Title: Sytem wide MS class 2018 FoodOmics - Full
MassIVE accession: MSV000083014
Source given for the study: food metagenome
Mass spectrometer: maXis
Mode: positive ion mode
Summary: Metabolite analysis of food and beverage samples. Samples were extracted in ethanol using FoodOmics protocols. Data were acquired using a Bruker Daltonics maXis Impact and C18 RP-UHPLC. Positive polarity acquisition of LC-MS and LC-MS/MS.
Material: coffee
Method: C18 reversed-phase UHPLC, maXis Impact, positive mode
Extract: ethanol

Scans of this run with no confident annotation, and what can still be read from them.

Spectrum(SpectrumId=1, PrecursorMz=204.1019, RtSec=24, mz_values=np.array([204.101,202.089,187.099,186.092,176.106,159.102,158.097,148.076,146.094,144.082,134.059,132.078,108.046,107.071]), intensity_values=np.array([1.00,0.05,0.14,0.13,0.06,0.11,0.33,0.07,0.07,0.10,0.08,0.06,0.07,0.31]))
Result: Ion formula C12H14NO2+; adduct and structure open. A better scan would help confirm this.

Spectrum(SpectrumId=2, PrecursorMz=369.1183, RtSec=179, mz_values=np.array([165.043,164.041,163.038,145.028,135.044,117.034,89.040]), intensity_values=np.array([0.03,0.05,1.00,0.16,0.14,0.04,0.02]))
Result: Ion C17H21O9+, likely [M+H]+ of C17H20O9; structure open. (p = 0.99).
Assigned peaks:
135.044 C8H7O2+
145.028 C9H5O2+
163.038 C9H7O3+
Candidates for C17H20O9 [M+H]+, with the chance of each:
Methyl chlorogenate, COC(=O)C1(O)CC(O)C(O)C(OC(=O)C=Cc2ccc(O)c(O)c2)C1, p=30%
Methyl-4-O-caffeoylquinate, COC(=O)C1(O)CC(O)C(OC(=O)C=Cc2ccc(O)c(O)c2)C(O)C1, p=11%
3-O-caffeoyl-1-methylquinic acid, COC1(C(=O)O)CC(O)C(O)C(OC(=O)C=Cc2ccc(O)c(O)c2)C1, p=7%
COC1(C(=O)O)CC(O)C(OC(=O)C=Cc2ccc(O)c(O)c2)C(O)C1, p=3%
COC1(C(=O)O)CCC(OC(=O)C=Cc2ccc(O)c(O)c2)C(O)C1O, p=3%
something else, p=46%

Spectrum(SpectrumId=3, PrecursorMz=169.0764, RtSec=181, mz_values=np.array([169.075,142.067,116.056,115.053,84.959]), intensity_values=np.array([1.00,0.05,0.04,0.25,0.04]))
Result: Tentatively Norharman, c1ccc2c(c1)[nH]c1cnccc12 (C11H8N2, [M+H]+). (p = 0.53).
Assigned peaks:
115.053 C9H7+ (C2H2N2 lost)
169.075 C11H9N2+ precursor
Candidates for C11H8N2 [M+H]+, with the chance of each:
Norharman, c1ccc2c(c1)[nH]c1cnccc12, p=53%
5-Carboline, c1ccc2c(c1)[nH]c1ccncc12, p=4%
something else, p=43%

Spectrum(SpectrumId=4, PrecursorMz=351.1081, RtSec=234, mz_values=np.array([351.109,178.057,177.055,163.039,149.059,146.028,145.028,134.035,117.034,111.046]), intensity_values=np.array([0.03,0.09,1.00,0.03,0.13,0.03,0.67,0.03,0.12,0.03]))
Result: Ion formula C17H19O8+; adduct and structure open. (p = 1.00).
Assigned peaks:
117.034 C8H5O+
145.028 C9H5O2+
149.059 C9H9O2+
177.055 C10H9O3+
351.109 C17H19O8+ precursor
Candidates, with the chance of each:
3-O-Feruloylquinic acid, COc1cc(C=CC(=O)OC2CC(O)(C(=O)O)CC(O)C2O)ccc1O as [M+H-H2O]+, p=30%
3-Feruloyl-1,5-quinolactone, COc1cc(C=CC(=O)OC2CC3(O)CC(OC3=O)C2O)ccc1O as [M+H]+, p=10%
4-Feruloyl-1,5-quinolactone, COc1cc(C=CC(=O)OC2C(O)CC3(O)CC2OC3=O)ccc1O as [M+H]+, p=8%
4-Feruloylquinic acid, COc1cc(C=CC(=O)OC2C(O)CC(O)(C(=O)O)CC2O)ccc1O as [M+H-H2O]+, p=7%
COc1cc(C=CC(=O)OC2CC(C(=O)O)=CC(O)C2O)ccc1O as [M+H]+, p=4%
something else, p=41%

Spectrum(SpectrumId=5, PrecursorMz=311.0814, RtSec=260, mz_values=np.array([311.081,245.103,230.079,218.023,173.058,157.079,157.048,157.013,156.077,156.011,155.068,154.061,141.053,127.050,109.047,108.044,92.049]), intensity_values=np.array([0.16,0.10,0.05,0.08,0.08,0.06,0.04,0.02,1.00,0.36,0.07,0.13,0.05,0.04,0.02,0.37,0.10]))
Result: Likely Sulfadimethoxine, COc1cc(NS(=O)(=O)c2ccc(N)cc2)nc(OC)n1 (C12H14N4O4S, [M+H]+). (p = 0.79).
Assigned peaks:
92.049 C6H6N+ (*c1ccc(N)cc1)
108.044 C6H6NO+
154.061 C6H8N3O2+ (*Nc1cc(OC)nc(OC)n1)
156.011 C6H6NO2S+ (*S(=O)(=O)c1ccc(N)cc1)
156.077 C6H10N3O2+ (*Nc1cc(OC)nc(OC)n1)
218.023 C6H8N3O4S+ (*S(=O)(=O)Nc1cc(OC)nc(OC)n1)
245.103 C12H13N4O2+ (H2O2S lost)
311.081 C12H15N4O4S+ precursor
Candidates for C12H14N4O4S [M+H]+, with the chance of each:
Sulfadimethoxine, COc1cc(NS(=O)(=O)c2ccc(N)cc2)nc(OC)n1, p=79%
sulphamoprine, COc1cc(OC)nc(NS(=O)(=O)c2ccc(N)cc2)n1, p=9%
Sulfadoxine, COc1ncnc(NS(=O)(=O)c2ccc(N)cc2)c1OC, p=5%
something else, p=7%

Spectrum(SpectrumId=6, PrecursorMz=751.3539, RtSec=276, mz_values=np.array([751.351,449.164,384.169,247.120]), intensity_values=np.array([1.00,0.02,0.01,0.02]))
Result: Tentative composition C36H56NaO15+. A better scan would help confirm this. (p = 0.74)

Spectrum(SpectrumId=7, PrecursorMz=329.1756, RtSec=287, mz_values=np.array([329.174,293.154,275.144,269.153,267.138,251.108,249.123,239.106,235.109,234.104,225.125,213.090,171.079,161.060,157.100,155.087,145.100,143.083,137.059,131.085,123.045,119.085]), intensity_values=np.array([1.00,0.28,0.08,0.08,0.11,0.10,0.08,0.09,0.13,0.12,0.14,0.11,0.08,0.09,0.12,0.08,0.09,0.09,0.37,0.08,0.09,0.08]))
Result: Ion C20H25O4+, likely [M+H]+ of C20H24O4; structure open. (p = 0.71).
Assigned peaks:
119.085 C9H11+
131.085 C10H11+
137.059 C8H9O2+
145.100 C11H13+
157.100 C12H13+
161.060 C10H9O2+
171.079 C12H11O+
213.090 C14H13O2+
225.125 C16H17O+
234.104 C17H14O+•
235.109 C17H15O+ (C3H10O3 lost)
239.106 C16H15O2+ (C4H10O2 lost)
267.138 C18H19O2+ (C2H6O2 lost)
269.153 C18H21O2+ (C2H4O2 lost)
293.154 C20H21O2+ (2 H2O lost)
329.174 C20H25O4+ precursor

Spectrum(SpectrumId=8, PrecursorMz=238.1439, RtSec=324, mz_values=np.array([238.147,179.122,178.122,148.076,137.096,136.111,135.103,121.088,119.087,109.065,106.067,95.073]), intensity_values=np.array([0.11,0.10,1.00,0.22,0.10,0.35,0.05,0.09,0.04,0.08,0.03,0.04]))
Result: Ion C13H20NO3+, likely [M+H]+ of C13H19NO3; structure open. (p = 0.85).
Assigned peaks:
109.065 C7H9O+
136.111 C9H14N+
137.096 C9H13O+
148.076 C9H10NO+ (C4H10O2 lost)
178.122 C11H16NO+ (C2H4O2 lost)
